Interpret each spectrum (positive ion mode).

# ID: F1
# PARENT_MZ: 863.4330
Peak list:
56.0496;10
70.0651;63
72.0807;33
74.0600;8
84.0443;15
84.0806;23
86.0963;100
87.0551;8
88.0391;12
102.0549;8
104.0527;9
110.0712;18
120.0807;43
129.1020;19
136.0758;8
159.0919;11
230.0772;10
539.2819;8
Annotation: Tentative composition C48H59N6O9+. RT = 4.6 min.
Peaks:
  56.0496: C3H6N+
  70.0651: C4H8N+
  72.0807: C4H10N+
  74.0600: C3H8NO+
  84.0443: C4H6NO+
  84.0806: C5H10N+
  86.0963: C5H12N+
  87.0551: C3H7N2O+
  88.0391: C3H6NO2+
  102.0549: C4H8NO2+
  110.0712: C5H8N3+
  120.0807: C8H10N+
  129.1020: C6H13N2O+
  136.0758: C8H10NO+
  159.0919: C10H11N2+
  230.0772: C8H12N3O5+

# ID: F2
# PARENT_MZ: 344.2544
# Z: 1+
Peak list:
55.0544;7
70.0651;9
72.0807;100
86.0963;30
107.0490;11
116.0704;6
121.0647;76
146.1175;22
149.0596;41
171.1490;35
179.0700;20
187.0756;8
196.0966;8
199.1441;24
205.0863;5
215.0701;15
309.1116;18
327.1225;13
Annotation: C17H34N3O4+; most likely C17H33N3O4 as [M+H]+. No structure assigned. Class: Polypeptides. A better scan would help confirm this. RT = 4.6 min.
Peaks:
  55.0544: C4H7+
  70.0651: C4H8N+
  72.0807: C4H10N+
  86.0963: C5H12N+
  107.0490: C7H7O+
  116.0704: C5H10NO2+
  121.0647: C8H9O+
  146.1175: C7H16NO2+ (loss of C10H18N2O2)
  149.0596: C9H9O2+ (loss of C8H25N3O2)
  171.1490: C9H19N2O+ (loss of C8H15NO3)
  179.0700: C10H11O3+ (loss of C7H23N3O)
  187.0756: C12H11O2+ (loss of C5H23N3O2)
  199.1441: C10H19N2O2+ (loss of C7H15NO2)

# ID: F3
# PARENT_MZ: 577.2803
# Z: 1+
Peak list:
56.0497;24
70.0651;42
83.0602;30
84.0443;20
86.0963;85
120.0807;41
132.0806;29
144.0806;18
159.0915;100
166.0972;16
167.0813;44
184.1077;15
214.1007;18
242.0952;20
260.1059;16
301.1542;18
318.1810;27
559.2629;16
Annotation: By mass alone: 167.0813 C8H11N2O2+, 166.0972 C8H12N3O+, 159.0915 C10H11N2+, 144.0806 C10H10N+, 132.0806 C9H10N+, 120.0807 C8H10N+, 86.0963 C5H12N+, 84.0443 C4H6NO+, 83.0602 C4H7N2+, 70.0651 C4H8N+, 56.0497 C3H6N+. Ranked ion formulas (unconfirmed): C35H37N4O4+ (88% of fragment height). RT = 4.6 min

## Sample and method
Organism: Mus musculus
Mass spectrometer: Q Exactive
Extract: 70% methanol
Genotype: Baat knockout
Material: cecum
Title: BAAT knockout mouse metabolome
